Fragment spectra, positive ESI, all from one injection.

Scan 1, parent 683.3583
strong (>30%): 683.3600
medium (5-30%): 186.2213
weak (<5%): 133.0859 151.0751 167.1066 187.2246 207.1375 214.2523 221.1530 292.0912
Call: Ion formula C33H56NaO13+; adduct and structure open. This ion alone may not settle the call. Retention time: 7.3 min.

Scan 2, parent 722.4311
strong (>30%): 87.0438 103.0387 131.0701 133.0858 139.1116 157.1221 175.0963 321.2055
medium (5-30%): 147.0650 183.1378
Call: Fragments with one fitting formula: 157.1221 C9H17O2+, 139.1116 C9H15O+, 131.0701 C6H11O3+, 103.0387 C4H7O3+, 87.0438 C4H7O2+. Candidate ion formulas, none certain: C35H64NO14+ 0.52. Top candidate: [M+NH4]+ of C35H60O14. Retention time: 7.3 min.

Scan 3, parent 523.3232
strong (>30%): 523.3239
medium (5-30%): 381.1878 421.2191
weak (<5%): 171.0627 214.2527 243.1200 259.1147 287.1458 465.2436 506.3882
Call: Tentative composition C27H48NaO8+. Retention time: 7.3 min.

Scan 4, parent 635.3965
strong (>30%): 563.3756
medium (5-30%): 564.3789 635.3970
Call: Ion C30H60NaO12+, likely [M+Na]+ of C30H60O12; structure open. This ion alone may not settle the call. Retention time: 7.5 min.

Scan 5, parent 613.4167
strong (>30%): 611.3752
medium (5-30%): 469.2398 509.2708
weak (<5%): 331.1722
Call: Ion formula C30H61O12+; adduct and structure open. This ion alone may not settle the call. Some main peaks are unassigned, so the spectrum may be mixed. Retention time: 7.5 min.

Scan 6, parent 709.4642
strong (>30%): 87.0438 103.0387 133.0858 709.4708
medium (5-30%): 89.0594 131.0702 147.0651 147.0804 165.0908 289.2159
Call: Fragments with one fitting formula: 131.0702 C6H11O3+, 103.0387 C4H7O3+, 89.0594 C4H9O2+, 87.0438 C4H7O2+. Possible markers: 89.0594 (polyethylene glycol unit). Candidate ion formulas, none certain: C38H65N2O10+ 0.17. Retention time: 7.5 min.

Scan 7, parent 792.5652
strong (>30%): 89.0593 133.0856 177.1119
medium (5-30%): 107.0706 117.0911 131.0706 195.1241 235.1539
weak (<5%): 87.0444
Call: Fragments with one fitting formula: 131.0706 C6H11O3+, 117.0911 C6H13O2+, 107.0706 C4H11O3+, 89.0593 C4H9O2+. Possible markers: 89.0593 (polyethylene glycol unit). Retention time: 7.6 min.

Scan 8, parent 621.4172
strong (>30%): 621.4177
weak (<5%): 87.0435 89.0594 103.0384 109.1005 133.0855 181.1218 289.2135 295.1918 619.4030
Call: Tentatively PPG (10), CC(O)COC(C)COC(C)COC(C)COC(C)COC(C)COC(C)COC(C)COC(C)COC(C)CO (C30H62O11, [M+Na]+). A better scan would help confirm this. Retention time: 7.7 min.
Chance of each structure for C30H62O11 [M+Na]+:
- PPG (10), CC(O)COC(C)COC(C)COC(C)COC(C)COC(C)COC(C)COC(C)COC(C)COC(C)CO, p=62%
- CC(O)COC(C)COC(C)COC(C)COC(C)COCC(C)OCC(C)OCC(C)OCC(C)OCC(C)O, p=4%
- something else, p=34%

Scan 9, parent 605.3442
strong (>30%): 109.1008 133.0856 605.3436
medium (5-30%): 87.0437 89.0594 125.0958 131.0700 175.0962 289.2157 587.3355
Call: Fragments with one fitting formula: 131.0700 C6H11O3+, 125.0958 C8H13O+, 109.1008 C8H13+, 89.0594 C4H9O2+, 87.0437 C4H7O2+. Possible markers: 89.0594 (polyethylene glycol unit). Candidate ion formulas, none certain: C35H50NaO7+ 0.22. Retention time: 7.7 min.

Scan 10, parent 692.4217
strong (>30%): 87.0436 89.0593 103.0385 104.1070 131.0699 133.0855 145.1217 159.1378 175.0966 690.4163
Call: Fragments with one fitting formula: 159.1378 C9H19O2+, 104.1070 C5H14NO+, 103.0385 C4H7O3+, 89.0593 C4H9O2+, 87.0436 C4H7O2+. Possible markers: 104.1070 (choline), 89.0593 (polyethylene glycol unit). Retention time: 7.7 min.

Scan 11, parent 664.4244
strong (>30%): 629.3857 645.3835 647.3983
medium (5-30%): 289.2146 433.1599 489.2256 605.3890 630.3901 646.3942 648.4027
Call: Precursor loses NH3 to 647.3983, H2O + NH3 to 629.3857. Ion C33H62NO12+, likely [M+NH4]+ of C33H58O12; structure open. Class: Benzene and substituted derivatives. A better scan would help confirm this. Retention time: 7.8 min.

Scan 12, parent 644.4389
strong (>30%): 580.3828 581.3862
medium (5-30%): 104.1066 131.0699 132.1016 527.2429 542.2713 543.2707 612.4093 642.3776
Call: Fragments with one fitting formula: 132.1016 C6H14NO2+, 104.1066 C5H14NO+. Possible markers: 104.1066 (choline). Retention time: 7.8 min.

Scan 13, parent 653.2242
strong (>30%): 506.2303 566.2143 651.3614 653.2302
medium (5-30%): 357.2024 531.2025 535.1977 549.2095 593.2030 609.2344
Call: Precursor loses CO2 to 609.2344, C2H4O2 to 593.2030. Retention time: 7.9 min.

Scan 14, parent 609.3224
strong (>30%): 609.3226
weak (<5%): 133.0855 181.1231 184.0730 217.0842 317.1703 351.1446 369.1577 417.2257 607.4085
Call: No confident match or formula. Retention time: 7.9 min.

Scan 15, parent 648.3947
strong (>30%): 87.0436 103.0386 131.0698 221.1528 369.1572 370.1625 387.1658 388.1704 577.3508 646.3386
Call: Ion formula C32H58NO12+; adduct and structure open. A better scan would help confirm this. Retention time: 7.9 min.

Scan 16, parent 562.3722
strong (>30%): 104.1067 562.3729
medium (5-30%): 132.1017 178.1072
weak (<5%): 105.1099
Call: [M+H]+ of C32H51NO7; a weak lead is LDGCC 22:6, CCC=CCC=CCC=CCC=CCC=CCC=CCCC(=O)OCC(O)COC(OCC[N+](C)(C)C)C(=O)[O-] or something close to it. Retention time: 8.0 min.
Chance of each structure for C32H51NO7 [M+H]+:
- LDGCC 22:6, CCC=CCC=CCC=CCC=CCC=CCC=CCCC(=O)OCC(O)COC(OCC[N+](C)(C)C)C(=O)[O-], p=66%
- CCC=CCC=CCC=CCC=CCC=CCC=CCCC(=O)OC(CO)COC(OCC[N+](C)(C)C)C(=O)[O-] (in silico), p=3%
- something else, p=31%

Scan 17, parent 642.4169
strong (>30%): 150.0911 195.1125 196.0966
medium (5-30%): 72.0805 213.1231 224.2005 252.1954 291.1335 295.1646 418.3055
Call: Fragments with one fitting formula: 150.0911 C9H12NO+, 72.0805 C4H10N+. Retention time: 8.0 min.

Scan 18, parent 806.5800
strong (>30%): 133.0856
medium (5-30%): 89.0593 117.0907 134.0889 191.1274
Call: Fragments with one fitting formula: 117.0907 C6H13O2+, 89.0593 C4H9O2+. Possible markers: 89.0593 (polyethylene glycol unit). Retention time: 8.1 min.

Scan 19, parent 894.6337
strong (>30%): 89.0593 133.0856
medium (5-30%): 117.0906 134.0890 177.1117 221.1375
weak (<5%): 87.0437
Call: [M+NH4]+ of C43H88O17; a weak lead is CCCCCCCCCCCOCCOCCOCCOCCOCCOCCOCCOCCOCCOCCOCCOCCOCCOCCOCCOCCO or something close to it. Class: Organooxygen compounds. Retention time: 8.2 min.
Chance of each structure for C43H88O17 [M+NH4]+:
- CCCCCCCCCCCOCCOCCOCCOCCOCCOCCOCCOCCOCCOCCOCCOCCOCCOCCOCCOCCO, p=67%
- something else, p=33%

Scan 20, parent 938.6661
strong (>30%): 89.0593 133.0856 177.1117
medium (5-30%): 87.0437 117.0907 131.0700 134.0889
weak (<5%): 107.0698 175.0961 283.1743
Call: [M+NH4]+ of C45H92O18; a weak lead is CCCCCCCCCCCOCCOCCOCCOCCOCCOCCOCCOCCOCCOCCOCCOCCOCCOCCOCCOCCOCCO or something close to it. Class: Organooxygen compounds. Retention time: 8.2 min.
Chance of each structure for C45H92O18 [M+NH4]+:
- CCCCCCCCCCCOCCOCCOCCOCCOCCOCCOCCOCCOCCOCCOCCOCCOCCOCCOCCOCCOCCO, p=50%
- something else, p=50%

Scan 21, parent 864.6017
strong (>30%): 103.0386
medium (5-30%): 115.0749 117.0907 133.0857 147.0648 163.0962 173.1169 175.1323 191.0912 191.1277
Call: Fragments with one fitting formula: 103.0386 C4H7O3+. Retention time: 8.3 min.

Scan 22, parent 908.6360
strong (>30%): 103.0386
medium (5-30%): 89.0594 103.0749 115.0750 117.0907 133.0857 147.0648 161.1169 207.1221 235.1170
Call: Fragments with one fitting formula: 161.1169 C8H17O3+, 103.0386 C4H7O3+, 89.0594 C4H9O2+. Retention time: 8.3 min.

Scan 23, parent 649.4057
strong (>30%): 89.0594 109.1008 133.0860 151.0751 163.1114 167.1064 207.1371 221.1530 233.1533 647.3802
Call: Fragments with one fitting formula: 109.1008 C8H13+, 89.0594 C4H9O2+. Possible markers: 89.0594 (polyethylene glycol unit). Candidate ion formulas, none certain: C35H57N2O9+ 0.09. Retention time: 8.3 min.

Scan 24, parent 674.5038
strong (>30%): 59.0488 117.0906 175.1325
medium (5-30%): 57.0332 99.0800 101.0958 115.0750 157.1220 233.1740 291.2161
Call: [M+NH4]+ of C33H68O12, probably PPG (11), CC(O)COC(C)COC(C)COC(C)COC(C)COC(C)COC(C)COC(C)COC(C)COC(C)COC(C)CO. Class: Organooxygen compounds. Retention time: 8.4 min.
Chance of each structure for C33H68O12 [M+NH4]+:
- PPG (11), CC(O)COC(C)COC(C)COC(C)COC(C)COC(C)COC(C)COC(C)COC(C)COC(C)COC(C)CO, p=90%
- something else, p=10%

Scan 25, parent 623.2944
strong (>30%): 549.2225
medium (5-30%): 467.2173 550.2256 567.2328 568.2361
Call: Precursor loses C4H8 to 567.2328. Candidate ion formulas, none certain: C32H44N2NaO9+ 0.09. Retention time: 8.4 min.

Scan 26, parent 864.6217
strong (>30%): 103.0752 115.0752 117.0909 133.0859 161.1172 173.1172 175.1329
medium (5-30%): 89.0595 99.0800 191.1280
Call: Ion C42H90NO16+, likely [M+NH4]+ of C42H86O16; structure open. Retention time: 8.4 min.

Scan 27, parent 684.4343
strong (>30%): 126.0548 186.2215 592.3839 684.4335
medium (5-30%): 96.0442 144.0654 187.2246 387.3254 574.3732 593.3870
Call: Fragments with one fitting formula: 144.0654 C6H10NO3+, 126.0548 C6H8NO2+, 96.0442 C5H6NO+. Retention time: 8.4 min.

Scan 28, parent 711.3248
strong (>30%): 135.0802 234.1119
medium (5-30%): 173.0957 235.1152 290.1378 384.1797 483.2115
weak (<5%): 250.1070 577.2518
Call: Tentative composition C41H47N2O9+. Retention time: 8.5 min.

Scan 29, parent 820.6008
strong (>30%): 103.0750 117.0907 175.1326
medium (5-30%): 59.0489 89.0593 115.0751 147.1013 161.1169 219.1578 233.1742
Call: Tentative composition C40H86NO15+. Retention time: 8.5 min.
Chance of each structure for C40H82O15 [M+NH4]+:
- CC(CO)OCC(C)OCC(C)OCC(C)OCC(C)OCC(C)OCC(C)OCC(C)OCC(C)OCC(C)OCC(C)OCC(C)OCCOCCO (in silico), p=10%
- something else, p=90%

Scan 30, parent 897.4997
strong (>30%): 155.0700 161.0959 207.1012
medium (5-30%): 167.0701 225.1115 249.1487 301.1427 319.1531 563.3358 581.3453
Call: Fragments with one fitting formula: 155.0700 C8H11O3+. Retention time: 8.5 min.

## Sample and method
Organism or sample type: Ostreopsis
Acquired on: LTQ Orbitrap Elite
Run details: material: culture supernatant; method: HCD 25 fragmentation; extract: PPL solid phase extraction at pH 8
Project: Non-targted LC-MS/MS of Ostreopsis exometabolome from culture PPL extracts and PLTX standard
